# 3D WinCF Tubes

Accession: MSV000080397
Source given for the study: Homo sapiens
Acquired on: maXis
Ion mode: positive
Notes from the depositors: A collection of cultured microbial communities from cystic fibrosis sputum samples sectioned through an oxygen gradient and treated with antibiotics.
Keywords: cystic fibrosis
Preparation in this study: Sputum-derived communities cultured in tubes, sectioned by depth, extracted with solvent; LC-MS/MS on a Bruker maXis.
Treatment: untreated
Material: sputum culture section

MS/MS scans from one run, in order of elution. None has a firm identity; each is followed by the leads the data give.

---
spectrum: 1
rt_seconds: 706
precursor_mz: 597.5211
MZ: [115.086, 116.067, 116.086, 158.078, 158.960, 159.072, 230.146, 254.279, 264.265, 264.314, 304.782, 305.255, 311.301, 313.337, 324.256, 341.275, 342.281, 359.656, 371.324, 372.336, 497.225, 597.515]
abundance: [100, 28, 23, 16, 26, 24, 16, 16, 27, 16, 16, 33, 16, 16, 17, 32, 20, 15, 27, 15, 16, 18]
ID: Tentative composition C35H69N2O5+. Some main peaks are unassigned, so the spectrum may be mixed.

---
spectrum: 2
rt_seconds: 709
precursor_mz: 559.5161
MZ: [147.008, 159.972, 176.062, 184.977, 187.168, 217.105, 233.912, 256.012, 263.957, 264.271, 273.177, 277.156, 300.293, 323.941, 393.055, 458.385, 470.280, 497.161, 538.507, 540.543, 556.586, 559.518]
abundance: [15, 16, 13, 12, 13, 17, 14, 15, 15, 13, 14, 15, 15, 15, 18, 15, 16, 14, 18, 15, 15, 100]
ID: Tentative composition C34H68N2NaO2+. Another ion of the same compound would help confirm this.

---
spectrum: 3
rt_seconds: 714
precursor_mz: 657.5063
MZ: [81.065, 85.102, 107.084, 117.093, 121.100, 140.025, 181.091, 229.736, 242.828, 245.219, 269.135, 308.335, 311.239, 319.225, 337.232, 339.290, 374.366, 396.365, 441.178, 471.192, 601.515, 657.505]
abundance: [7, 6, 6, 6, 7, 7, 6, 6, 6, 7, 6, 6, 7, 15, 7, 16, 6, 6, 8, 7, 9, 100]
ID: Tentative composition C39H70NaO6+. The call may need more than this one scan.

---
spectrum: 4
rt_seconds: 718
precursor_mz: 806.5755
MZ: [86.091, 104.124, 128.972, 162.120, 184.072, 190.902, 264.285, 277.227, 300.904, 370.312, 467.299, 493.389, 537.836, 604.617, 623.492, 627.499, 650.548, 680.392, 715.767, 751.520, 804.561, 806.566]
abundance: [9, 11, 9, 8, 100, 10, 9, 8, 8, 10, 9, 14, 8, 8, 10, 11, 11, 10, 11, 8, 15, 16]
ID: A weak lead: PC 38:6, C46H80NO8P, [M+H]+. This scan alone may not settle the call.

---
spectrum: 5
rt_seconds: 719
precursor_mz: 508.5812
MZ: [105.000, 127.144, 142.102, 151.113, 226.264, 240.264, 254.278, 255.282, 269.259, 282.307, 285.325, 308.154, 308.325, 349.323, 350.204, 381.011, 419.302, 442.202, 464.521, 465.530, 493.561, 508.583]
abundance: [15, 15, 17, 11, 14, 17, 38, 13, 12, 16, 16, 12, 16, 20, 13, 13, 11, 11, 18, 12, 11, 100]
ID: Tentative composition C35H74N+. This scan alone may not settle the call. Some main peaks are unassigned, so the spectrum may be mixed.

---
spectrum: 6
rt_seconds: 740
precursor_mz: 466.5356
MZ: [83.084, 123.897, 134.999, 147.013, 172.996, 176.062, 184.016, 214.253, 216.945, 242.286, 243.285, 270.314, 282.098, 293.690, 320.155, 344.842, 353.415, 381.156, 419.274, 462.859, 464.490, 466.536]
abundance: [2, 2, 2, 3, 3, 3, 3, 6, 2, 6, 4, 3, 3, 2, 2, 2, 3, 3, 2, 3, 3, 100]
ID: Fragments: 353.415 C25H53+, 270.314 C18H40N+, 214.253 C14H32N+, 83.084 C6H11+. Tentative composition C32H68N+.

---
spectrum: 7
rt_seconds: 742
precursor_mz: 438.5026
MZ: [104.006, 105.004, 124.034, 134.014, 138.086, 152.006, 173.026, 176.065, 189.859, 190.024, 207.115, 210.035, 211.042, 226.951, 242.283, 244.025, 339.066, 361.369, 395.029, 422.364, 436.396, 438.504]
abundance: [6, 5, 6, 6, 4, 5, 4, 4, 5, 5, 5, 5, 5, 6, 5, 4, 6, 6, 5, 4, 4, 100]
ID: Tentative composition C30H64N+.

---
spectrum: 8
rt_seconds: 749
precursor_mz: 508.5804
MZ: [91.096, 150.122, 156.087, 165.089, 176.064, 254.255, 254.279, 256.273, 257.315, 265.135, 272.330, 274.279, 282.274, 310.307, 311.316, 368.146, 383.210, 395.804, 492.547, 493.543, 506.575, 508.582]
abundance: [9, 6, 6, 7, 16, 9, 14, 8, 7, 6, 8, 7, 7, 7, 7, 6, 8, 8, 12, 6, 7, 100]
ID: Tentative composition C35H74N+. This scan alone may not settle the call.

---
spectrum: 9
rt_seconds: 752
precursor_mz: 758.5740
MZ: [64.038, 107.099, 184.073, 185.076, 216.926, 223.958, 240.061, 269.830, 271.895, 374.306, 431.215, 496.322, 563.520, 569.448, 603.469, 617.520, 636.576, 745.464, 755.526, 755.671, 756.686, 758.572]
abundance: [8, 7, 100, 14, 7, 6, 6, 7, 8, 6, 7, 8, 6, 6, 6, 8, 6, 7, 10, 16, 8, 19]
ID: A weak lead: PC 34:2, C42H80NO8P, [M+H]+. This scan alone may not settle the call.

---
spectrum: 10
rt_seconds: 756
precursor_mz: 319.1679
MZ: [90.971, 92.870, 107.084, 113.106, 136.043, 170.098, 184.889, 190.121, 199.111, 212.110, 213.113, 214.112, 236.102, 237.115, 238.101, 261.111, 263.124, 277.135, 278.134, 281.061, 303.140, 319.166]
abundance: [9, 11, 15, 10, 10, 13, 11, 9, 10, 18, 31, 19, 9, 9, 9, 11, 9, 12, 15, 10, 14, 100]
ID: Tentative composition C20H24NaO2+. Another ion of the same compound would help confirm this. Some main peaks are unassigned, so the spectrum may be mixed.

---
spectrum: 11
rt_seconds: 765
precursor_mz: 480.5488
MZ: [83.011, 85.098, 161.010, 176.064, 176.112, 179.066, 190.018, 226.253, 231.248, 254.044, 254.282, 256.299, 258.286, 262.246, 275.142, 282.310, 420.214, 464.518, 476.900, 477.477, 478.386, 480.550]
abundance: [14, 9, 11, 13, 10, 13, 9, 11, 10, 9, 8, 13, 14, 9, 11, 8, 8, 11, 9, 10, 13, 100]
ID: Tentative composition C33H70N+. This scan alone may not settle the call.

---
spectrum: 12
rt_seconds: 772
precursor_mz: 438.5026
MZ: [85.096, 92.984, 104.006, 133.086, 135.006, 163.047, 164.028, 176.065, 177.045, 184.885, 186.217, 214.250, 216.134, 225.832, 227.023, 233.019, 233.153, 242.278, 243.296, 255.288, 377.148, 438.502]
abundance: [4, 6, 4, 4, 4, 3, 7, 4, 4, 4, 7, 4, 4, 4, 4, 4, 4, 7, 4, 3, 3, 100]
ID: Tentative composition C30H64N+. This scan alone may not settle the call.

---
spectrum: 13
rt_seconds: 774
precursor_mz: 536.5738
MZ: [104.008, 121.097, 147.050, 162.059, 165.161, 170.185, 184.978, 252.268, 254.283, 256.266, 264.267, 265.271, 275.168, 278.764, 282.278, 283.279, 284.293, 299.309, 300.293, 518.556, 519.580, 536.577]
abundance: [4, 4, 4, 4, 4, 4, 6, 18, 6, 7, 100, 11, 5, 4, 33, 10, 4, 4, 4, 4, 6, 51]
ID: Tentatively N-octadecyloctadecanamide, CCCCCCCCCCCCCCCCCCNC(=O)CCCCCCCCCCCCCCCCC or a related isomer (C36H73NO, [M+H]+). This scan alone may not settle the call.
Structure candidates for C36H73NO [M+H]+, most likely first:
- N-octadecyloctadecanamide, CCCCCCCCCCCCCCCCCCNC(=O)CCCCCCCCCCCCCCCCC, p=0.56
- other, p=0.44

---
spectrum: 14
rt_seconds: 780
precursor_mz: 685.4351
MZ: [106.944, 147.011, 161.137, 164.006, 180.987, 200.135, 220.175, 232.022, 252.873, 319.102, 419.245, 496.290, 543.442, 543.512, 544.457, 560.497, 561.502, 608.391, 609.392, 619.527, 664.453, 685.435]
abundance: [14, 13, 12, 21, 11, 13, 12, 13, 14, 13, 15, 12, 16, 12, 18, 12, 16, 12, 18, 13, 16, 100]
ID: Tentative composition C42H63NaO4P+. Another ion of the same compound would help confirm this.

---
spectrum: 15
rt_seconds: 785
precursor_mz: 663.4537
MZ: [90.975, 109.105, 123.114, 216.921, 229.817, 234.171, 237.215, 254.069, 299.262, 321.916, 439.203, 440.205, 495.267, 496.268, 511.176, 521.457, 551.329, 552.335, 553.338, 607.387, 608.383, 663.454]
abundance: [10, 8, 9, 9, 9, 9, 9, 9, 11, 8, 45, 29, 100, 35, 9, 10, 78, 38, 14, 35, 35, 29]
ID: Neutral losses: C4H8 to 607.387. Peaks explained: 607.387 C38H56O4P+, 551.329 C34H48O4P+, 495.267 C30H40O4P+, 439.203 C26H32O4P+. [M+H]+ of C42H63O4P, probably Tris(2,4-di-tert-butylphenyl)phosphate, CC(C)(C)c1ccc(OP(=O)(Oc2ccc(C(C)(C)C)cc2C(C)(C)C)Oc2ccc(C(C)(C)C)cc2C(C)(C)C)c(C(C)(C)C)c1. Likely class: Organic phosphoric acids and derivatives.
Structure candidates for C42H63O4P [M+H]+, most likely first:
- Tris(2,4-di-tert-butylphenyl)phosphate, CC(C)(C)c1ccc(OP(=O)(Oc2ccc(C(C)(C)C)cc2C(C)(C)C)Oc2ccc(C(C)(C)C)cc2C(C)(C)C)c(C(C)(C)C)c1, p=0.77
- other, p=0.23

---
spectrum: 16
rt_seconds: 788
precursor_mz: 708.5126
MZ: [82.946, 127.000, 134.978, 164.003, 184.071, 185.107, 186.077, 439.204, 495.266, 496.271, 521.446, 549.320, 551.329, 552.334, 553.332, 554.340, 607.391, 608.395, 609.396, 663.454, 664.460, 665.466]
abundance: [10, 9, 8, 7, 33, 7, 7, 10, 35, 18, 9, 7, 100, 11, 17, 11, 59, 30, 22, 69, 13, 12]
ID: Neutral losses: C2H7N to 663.454.
